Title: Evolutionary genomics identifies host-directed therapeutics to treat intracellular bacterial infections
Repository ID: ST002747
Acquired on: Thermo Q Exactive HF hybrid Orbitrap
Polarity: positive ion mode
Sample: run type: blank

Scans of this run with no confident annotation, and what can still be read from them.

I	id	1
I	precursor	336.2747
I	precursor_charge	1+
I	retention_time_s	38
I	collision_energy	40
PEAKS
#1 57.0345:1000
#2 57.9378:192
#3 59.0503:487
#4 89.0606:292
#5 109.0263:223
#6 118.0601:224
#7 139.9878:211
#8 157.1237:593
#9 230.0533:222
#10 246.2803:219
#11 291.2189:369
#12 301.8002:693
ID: Tentative composition C17H38NO5+.
Peak assignments: m/z 57.0345 C3H5O+; m/z 59.0503 C3H7O+; m/z 157.1237 C9H17O2+; m/z 291.2189 C15H31O5+

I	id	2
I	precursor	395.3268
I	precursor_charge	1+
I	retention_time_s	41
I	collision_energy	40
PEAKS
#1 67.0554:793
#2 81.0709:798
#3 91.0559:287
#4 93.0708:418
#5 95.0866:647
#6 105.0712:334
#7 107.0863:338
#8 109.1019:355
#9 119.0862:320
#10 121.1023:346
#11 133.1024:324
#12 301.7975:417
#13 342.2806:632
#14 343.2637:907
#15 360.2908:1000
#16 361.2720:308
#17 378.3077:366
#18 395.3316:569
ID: Composition C23H43N2O3+; not identified further.
Peak assignments: m/z 67.0554 C5H7+; m/z 81.0709 C6H9+; m/z 93.0708 C7H9+; m/z 95.0866 C7H11+; m/z 105.0712 C8H9+; m/z 107.0863 C8H11+; m/z 109.1019 C8H13+; m/z 119.0862 C9H11+; m/z 121.1023 C9H13+; m/z 133.1024 C10H13+; m/z 342.2806 C23H36NO+; m/z 395.3316 C23H43N2O3+ (precursor)

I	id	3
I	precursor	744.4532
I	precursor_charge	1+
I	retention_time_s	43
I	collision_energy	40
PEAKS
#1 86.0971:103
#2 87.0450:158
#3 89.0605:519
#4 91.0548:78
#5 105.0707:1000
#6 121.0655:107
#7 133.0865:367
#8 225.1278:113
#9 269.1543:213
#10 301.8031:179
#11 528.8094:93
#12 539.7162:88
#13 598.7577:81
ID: C38H66NO13+; most likely C38H62O13 as [M+NH4]+. No structure assigned.
Ranked candidates for C38H62O13 [M+NH4]+: 0.13 CC(c1ccccc1)c1ccc(OCCOCCOCCOCCOCCOCCOCCOCCOCCOCCOCCOCCO)cc1 (in silico); 0.04 OCCOCCOCCOCCOCCOCCOCCOCCOCCOCCOCCOCCOc1ccc(CCc2ccccc2)cc1 (in silico); 0.83 something else
Peak assignments: m/z 87.0450 C4H7O2+; m/z 89.0605 C4H9O2+; m/z 91.0548 C7H7+; m/z 105.0707 C8H9+; m/z 121.0655 C8H9O+; m/z 133.0865 C6H13O3+

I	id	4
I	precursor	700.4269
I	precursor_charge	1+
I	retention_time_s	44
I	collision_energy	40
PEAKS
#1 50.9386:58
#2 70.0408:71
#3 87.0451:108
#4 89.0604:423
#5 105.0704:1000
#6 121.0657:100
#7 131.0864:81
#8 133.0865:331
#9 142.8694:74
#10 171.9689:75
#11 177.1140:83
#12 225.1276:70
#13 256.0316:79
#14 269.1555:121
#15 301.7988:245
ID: C36H62NO12+; most likely C36H58O12 as [M+NH4]+. No structure assigned.
Ranked candidates for C36H58O12 [M+NH4]+: 0.09 CC(c1ccccc1)c1ccc(OCCOCCOCCOCCOCCOCCOCCOCCOCCOCCOCCO)cc1 (in silico); 0.04 OCCOCCOCCOCCOCCOCCOCCOCCOCCOCCOCCOc1ccc(CCc2ccccc2)cc1 (in silico); 0.87 something else
Peak assignments: m/z 87.0451 C4H7O2+; m/z 89.0604 C4H9O2+; m/z 105.0704 C8H9+; m/z 121.0657 C8H9O+; m/z 131.0864 C10H11+; m/z 133.0865 C6H13O3+; m/z 177.1140 C8H17O4+; m/z 256.0316 C6H10NO10+; m/z 269.1555 C18H21O2+

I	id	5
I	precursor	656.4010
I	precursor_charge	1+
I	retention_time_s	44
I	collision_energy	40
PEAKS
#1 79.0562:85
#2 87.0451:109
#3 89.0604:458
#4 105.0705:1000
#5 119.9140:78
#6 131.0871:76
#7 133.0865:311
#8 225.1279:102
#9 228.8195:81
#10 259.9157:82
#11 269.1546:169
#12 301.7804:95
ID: Tentative composition C34H58NO11+.
Ranked candidates for C34H54O11 [M+NH4]+: 0.06 CC(c1ccccc1)c1ccc(OCCOCCOCCOCCOCCOCCOCCOCCOCCOCCO)cc1 (in silico); 0.05 OCCOCCOCCOCCOCCOCCOCCOCCOCCOCCOc1ccc(CCc2ccccc2)cc1 (in silico); 0.89 something else
Peak assignments: m/z 87.0451 C4H7O2+; m/z 89.0604 C4H9O2+; m/z 105.0705 C8H9+; m/z 131.0871 C10H11+; m/z 133.0865 C6H13O3+; m/z 225.1279 C16H17O+; m/z 269.1546 C18H21O2+

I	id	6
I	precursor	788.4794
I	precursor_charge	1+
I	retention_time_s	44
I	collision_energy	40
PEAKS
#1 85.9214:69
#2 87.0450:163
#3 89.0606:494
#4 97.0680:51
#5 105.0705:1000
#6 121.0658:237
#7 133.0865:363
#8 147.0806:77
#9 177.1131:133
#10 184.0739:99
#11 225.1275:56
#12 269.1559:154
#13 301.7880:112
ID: C40H70NO14+; most likely C40H66O14 as [M+NH4]+. No structure assigned.
Peak assignments: m/z 87.0450 C4H7O2+; m/z 89.0606 C4H9O2+; m/z 105.0705 C8H9+; m/z 121.0658 C8H9O+; m/z 133.0865 C6H13O3+; m/z 147.0806 C10H11O+; m/z 177.1131 C8H17O4+; m/z 269.1559 C18H21O2+

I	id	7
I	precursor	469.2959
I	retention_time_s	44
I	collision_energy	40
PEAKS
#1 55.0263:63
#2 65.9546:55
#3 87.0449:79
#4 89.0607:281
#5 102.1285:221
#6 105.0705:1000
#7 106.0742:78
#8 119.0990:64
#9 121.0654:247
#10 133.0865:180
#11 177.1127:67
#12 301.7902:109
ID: Reads as multiply charged ion. This ion alone may not settle the call.

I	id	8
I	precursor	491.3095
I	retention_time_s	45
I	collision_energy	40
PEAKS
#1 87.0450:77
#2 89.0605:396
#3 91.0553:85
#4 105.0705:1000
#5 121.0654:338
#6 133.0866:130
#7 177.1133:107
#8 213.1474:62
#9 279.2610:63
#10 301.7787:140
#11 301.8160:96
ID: Reads as multiply charged ion. This ion alone may not settle the call.

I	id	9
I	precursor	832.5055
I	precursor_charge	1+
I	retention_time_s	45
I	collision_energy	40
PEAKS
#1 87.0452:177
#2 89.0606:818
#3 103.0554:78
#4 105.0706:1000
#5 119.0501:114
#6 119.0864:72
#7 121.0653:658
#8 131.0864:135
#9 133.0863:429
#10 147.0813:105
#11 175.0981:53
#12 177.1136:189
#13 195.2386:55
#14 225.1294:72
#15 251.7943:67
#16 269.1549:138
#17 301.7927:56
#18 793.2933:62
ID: C42H74NO15+; most likely C42H70O15 as [M+NH4]+. No structure assigned.
Peak assignments: m/z 87.0452 C4H7O2+; m/z 89.0606 C4H9O2+; m/z 103.0554 C8H7+; m/z 105.0706 C8H9+; m/z 119.0501 C8H7O+; m/z 119.0864 C9H11+; m/z 121.0653 C8H9O+; m/z 131.0864 C10H11+; m/z 133.0863 C6H13O3+; m/z 147.0813 C10H11O+; m/z 175.0981 C8H15O4+; m/z 177.1136 C8H17O4+; m/z 225.1294 C16H17O+; m/z 269.1549 C18H21O2+

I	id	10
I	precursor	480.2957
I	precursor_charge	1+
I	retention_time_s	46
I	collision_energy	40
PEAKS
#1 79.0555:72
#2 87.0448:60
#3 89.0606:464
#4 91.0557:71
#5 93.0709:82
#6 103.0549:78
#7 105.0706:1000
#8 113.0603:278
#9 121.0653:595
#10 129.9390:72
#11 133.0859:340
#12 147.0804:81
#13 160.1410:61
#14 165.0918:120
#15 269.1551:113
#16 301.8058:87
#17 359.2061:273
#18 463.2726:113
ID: C26H42NO7+; most likely C26H38O7 as [M+NH4]+. No structure assigned.
Peak assignments: m/z 79.0555 C6H7+; m/z 87.0448 C4H7O2+; m/z 91.0557 C7H7+; m/z 93.0709 C7H9+; m/z 103.0549 C8H7+; m/z 105.0706 C8H9+; m/z 113.0603 C6H9O2+; m/z 121.0653 C8H9O+; m/z 165.0918 C10H13O2+; m/z 463.2726 C26H39O7+

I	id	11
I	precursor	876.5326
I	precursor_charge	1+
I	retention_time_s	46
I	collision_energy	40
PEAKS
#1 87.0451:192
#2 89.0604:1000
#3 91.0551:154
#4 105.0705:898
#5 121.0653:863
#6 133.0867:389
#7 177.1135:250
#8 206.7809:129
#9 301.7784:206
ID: C44H78NO16+; most likely C44H74O16 as [M+NH4]+. No structure assigned.
Peak assignments: m/z 87.0451 C4H7O2+; m/z 89.0604 C4H9O2+; m/z 91.0551 C7H7+; m/z 105.0705 C8H9+; m/z 121.0653 C8H9O+; m/z 133.0867 C6H13O3+; m/z 177.1135 C8H17O4+

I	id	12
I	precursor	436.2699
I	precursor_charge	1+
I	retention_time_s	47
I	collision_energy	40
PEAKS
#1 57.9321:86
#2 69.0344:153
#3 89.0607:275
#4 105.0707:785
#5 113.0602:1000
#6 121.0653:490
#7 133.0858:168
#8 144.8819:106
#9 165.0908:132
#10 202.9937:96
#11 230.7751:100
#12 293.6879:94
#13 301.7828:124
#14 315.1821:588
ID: Tentative composition C24H38NO6+.
Peak assignments: m/z 69.0344 C4H5O+; m/z 105.0707 C8H9+; m/z 113.0602 C6H9O2+; m/z 121.0653 C8H9O+; m/z 315.1821 C16H27O6+

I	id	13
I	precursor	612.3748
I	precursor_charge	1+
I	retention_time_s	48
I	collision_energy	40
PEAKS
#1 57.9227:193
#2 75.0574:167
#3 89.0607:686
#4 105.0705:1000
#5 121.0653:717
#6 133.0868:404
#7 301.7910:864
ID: Tentative composition C32H54NO10+. This spectrum alone may not be enough to confirm it.
Peak assignments: m/z 89.0607 C4H9O2+; m/z 105.0705 C8H9+; m/z 121.0653 C8H9O+; m/z 133.0868 C6H13O3+

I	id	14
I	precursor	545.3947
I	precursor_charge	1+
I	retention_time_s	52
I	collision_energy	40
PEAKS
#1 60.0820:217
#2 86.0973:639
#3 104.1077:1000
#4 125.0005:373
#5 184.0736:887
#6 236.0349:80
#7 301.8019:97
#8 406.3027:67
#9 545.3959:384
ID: By mass alone: 104.1077 C5H14NO+, 86.0973 C5H12N+. Possible markers: 104.1077 (choline). No confident formula. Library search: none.

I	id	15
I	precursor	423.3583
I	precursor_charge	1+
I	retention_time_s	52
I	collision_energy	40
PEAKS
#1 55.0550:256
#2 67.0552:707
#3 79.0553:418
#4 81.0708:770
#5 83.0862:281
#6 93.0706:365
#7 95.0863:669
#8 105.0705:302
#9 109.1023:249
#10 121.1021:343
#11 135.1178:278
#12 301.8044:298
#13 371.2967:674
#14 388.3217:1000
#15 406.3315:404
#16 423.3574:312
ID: By mass alone: 135.1178 C10H15+, 121.1021 C9H13+, 109.1023 C8H13+, 105.0705 C8H9+, 95.0863 C7H11+, 93.0706 C7H9+, 83.0862 C6H11+, 81.0708 C6H9+, 67.0552 C5H7+, 55.0550 C4H7+. No confident formula. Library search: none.
